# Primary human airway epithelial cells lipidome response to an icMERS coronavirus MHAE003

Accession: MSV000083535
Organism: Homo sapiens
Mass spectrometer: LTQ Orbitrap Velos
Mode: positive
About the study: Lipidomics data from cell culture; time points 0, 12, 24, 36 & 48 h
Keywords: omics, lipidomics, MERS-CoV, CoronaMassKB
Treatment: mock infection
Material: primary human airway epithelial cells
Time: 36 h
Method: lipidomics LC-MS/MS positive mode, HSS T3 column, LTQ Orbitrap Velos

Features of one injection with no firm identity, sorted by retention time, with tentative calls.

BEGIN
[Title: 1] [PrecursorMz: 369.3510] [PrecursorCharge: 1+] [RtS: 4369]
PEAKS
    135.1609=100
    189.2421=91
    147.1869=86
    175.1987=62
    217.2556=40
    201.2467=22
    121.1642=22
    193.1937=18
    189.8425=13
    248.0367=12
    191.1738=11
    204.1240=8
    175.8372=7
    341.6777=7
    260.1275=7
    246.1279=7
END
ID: Ion formula C27H45+; adduct and structure open. This scan alone may not settle the call. Some main peaks are unassigned, so the spectrum may be mixed.

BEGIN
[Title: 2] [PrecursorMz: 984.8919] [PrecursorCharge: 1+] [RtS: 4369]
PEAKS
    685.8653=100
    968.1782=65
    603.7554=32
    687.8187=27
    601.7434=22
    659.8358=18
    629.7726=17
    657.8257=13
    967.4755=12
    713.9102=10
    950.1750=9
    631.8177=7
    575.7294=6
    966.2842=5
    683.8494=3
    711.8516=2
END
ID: Tentative composition C63H118NO6+.

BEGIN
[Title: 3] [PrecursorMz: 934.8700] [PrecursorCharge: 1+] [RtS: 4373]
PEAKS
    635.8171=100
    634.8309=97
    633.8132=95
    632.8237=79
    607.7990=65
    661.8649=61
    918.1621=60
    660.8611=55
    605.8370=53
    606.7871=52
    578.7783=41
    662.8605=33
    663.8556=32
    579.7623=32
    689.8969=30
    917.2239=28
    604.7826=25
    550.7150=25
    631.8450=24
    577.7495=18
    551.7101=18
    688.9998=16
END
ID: Tentative composition C59H114NO6+. The selected precursor is its M+2 isotope peak.

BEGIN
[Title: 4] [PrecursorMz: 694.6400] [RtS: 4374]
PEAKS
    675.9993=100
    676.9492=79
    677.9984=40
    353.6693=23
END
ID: Tentative composition C47H82NO2+. The selected precursor is its M+2 isotope peak.

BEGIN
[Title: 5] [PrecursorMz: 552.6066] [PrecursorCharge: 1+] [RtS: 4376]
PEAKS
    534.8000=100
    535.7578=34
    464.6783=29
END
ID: Tentative composition C37H78NO+. This scan alone may not settle the call.

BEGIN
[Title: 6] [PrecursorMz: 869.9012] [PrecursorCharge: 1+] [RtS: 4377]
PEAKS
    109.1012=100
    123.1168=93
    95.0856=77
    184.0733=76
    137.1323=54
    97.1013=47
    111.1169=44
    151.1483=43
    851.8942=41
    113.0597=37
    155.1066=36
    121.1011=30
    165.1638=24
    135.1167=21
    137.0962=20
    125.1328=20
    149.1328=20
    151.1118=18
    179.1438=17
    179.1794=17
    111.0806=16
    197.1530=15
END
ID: Neutral losses: H2O to 851.8942. Fragments with one fitting formula: 165.1638 C12H21+, 151.1483 C11H19+, 149.1328 C11H17+, 137.1323 C10H17+, 137.0962 C9H13O+, 135.1167 C10H15+, 125.1328 C9H17+, 123.1168 C9H15+, 121.1011 C9H13+, 111.1169 C8H15+, 111.0806 C7H11O+, 109.1012 C8H13+, 97.1013 C7H13+, 95.0856 C7H11+.

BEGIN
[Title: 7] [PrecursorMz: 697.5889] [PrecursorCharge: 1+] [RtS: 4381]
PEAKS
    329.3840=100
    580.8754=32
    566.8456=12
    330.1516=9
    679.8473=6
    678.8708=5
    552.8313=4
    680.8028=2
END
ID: Ion formula C47H78NaO2+; adduct and structure open. This scan alone may not settle the call. Some main peaks are unassigned, so the spectrum may be mixed.

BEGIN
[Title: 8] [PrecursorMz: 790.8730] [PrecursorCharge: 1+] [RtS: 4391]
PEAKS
    790.8739=100 [precursor]
    534.5974=44 [C37H76N+]
    772.8631=14 [C54H110N+]
    296.3310=7 [C20H42N+]
    562.6283=4 [C39H80N+]
    538.5920=4 [C36H76NO+]
    520.5807=3 [C36H74N+]
    506.5656=2 [C35H72N+]
    535.5996=2
    478.5343=2 [C33H68N+]
    284.2948=2 [C18H38NO+]
    590.6601=1
    282.3158=1
    773.8652=1
    285.2977=1
    184.0734=1
END
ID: Tentatively N,N-dioctadecyloctadecan-1-amine oxide, CCCCCCCCCCCCCCCCCC[N+]([O-])(CCCCCCCCCCCCCCCCCC)CCCCCCCCCCCCCCCCCC or a related isomer (C54H111NO, [M+H]+).
Chance of each structure for C54H111NO [M+H]+: N,N-dioctadecyloctadecan-1-amine oxide, CCCCCCCCCCCCCCCCCC[N+]([O-])(CCCCCCCCCCCCCCCCCC)CCCCCCCCCCCCCCCCCC: 0.59; not listed: 0.41

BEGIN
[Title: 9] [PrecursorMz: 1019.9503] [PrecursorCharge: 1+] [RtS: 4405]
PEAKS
    1019.9360=100
    369.3509=30 [C27H45+]
    109.1010=16 [C8H13+]
    147.1165=14 [C11H15+]
    95.0856=13 [C7H11+]
    135.1165=13 [C10H15+]
    737.6989=13 [C54H89+]
    149.1329=10 [C11H17+]
    161.1325=9 [C12H17+]
    111.1167=8 [C8H15+]
    163.1480=8 [C12H19+]
    697.6656=8 [C51H85+]
    259.2408=8 [C19H31+]
    121.1014=7 [C9H13+]
    367.3359=7 [C27H43+]
    649.5856=6
    757.6790=6
    219.2105=6 [C16H27+]
    689.6299=6
    97.1011=6 [C7H13+]
    133.1010=6 [C10H13+]
    123.1168=5 [C9H15+]
END
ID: Tentative composition C72H123O2+. This scan alone may not settle the call.
Chance of each structure for C72H122O2 [M+H]+: CC(C)CCCC(C)C1CCC2C3CC=C4CC(CCCCCCCCC=CCCCCCCCC(=O)OC5CCC6(C)C(=CCC7C6CCC6(C)C(C(C)CCCC(C)C)CCC76)C5)CCC4(C)C3CCC12C: 0.27; not listed: 0.73

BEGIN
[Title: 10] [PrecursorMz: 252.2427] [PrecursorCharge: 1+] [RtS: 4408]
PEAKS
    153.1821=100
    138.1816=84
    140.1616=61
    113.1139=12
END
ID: Ion formula C15H30N3+; adduct and structure open. This scan alone may not settle the call. Some main peaks are unassigned, so the spectrum may be mixed.

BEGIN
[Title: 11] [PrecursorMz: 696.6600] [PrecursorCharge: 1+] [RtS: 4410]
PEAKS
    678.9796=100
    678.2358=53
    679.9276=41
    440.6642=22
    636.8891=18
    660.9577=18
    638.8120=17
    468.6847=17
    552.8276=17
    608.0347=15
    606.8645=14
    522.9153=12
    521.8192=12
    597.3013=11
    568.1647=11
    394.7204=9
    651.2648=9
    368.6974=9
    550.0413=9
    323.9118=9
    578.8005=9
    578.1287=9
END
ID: Reads as inorganic or metal-containing ion.

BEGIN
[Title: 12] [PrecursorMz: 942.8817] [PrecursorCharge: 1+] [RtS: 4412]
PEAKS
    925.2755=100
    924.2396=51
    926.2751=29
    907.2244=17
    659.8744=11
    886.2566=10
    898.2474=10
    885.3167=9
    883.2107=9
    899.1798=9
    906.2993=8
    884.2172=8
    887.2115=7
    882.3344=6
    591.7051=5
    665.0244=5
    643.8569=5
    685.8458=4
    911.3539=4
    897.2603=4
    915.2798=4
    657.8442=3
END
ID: Tentative composition C61H116NO5+. This scan alone may not settle the call. Some main peaks are unassigned, so the spectrum may be mixed.

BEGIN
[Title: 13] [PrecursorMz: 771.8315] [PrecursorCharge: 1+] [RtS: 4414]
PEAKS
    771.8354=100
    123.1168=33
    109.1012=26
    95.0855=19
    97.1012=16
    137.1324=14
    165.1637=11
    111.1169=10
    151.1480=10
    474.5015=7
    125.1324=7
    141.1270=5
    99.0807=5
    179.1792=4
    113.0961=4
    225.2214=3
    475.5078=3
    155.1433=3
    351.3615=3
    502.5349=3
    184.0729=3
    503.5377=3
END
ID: Fragments with one fitting formula: 165.1637 C12H21+, 155.1433 C10H19O+, 151.1480 C11H19+, 137.1324 C10H17+, 125.1324 C9H17+, 123.1168 C9H15+, 111.1169 C8H15+, 109.1012 C8H13+, 99.0807 C6H11O+, 97.1012 C7H13+, 95.0855 C7H11+.

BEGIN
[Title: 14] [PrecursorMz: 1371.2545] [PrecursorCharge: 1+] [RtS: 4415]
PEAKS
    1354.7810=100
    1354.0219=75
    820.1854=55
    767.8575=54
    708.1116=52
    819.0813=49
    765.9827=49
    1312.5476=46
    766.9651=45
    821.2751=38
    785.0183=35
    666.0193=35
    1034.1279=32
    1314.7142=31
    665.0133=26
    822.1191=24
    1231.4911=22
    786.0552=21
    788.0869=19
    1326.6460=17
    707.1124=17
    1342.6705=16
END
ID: Tentative composition C94H164NO4+. Another ion of the same compound would help confirm this. Some main peaks are unassigned, so the spectrum may be mixed.

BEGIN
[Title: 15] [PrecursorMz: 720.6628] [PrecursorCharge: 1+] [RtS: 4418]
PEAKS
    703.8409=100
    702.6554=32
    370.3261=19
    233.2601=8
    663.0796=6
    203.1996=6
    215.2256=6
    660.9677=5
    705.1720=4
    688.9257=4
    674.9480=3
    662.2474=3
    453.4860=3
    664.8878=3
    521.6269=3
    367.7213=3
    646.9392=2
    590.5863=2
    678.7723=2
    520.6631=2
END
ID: Tentative composition C49H86NO2+. This scan alone may not settle the call.

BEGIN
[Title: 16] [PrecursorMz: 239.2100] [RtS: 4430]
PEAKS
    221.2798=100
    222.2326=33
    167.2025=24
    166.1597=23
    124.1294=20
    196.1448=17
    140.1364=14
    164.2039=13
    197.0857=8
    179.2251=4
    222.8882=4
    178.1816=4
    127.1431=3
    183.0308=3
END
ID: Ion formula C14H27N2O+; adduct and structure open. This scan alone may not settle the call. Some main peaks are unassigned, so the spectrum may be mixed.

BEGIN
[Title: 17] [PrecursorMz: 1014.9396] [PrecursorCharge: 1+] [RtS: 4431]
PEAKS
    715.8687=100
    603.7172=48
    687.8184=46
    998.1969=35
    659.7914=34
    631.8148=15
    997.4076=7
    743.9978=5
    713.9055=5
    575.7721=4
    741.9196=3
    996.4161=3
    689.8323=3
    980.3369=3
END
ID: Tentative composition C65H124NO6+. This scan alone may not settle the call.

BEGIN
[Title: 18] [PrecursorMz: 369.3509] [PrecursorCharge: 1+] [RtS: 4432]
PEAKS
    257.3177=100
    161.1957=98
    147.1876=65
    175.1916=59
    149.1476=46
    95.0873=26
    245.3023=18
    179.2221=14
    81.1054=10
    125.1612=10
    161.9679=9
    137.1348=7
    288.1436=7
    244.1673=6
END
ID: Ion formula C27H45+; adduct and structure open. This scan alone may not settle the call. Some main peaks are unassigned, so the spectrum may be mixed.

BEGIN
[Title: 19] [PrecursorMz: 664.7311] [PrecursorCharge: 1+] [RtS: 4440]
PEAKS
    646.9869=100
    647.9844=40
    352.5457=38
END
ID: Reads as inorganic or metal-containing ion. This scan alone may not settle the call.

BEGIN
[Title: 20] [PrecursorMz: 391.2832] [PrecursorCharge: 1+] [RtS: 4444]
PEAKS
    279.2688=100 [C19H35O+]
    149.1293=100
    261.1855=18 [C17H25O2+]
    167.0922=18
    280.1398=3
END
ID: Tentative composition C24H39O4+. This scan alone may not settle the call.

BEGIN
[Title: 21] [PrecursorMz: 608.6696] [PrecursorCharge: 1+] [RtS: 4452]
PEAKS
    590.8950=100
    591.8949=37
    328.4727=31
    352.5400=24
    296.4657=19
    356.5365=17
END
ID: Tentative composition C41H86NO+. This scan alone may not settle the call.

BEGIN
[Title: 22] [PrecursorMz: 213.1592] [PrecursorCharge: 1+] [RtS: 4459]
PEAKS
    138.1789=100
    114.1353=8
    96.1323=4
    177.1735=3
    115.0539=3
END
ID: Tentative composition C11H21N2O2+. This scan alone may not settle the call. Some main peaks are unassigned, so the spectrum may be mixed.
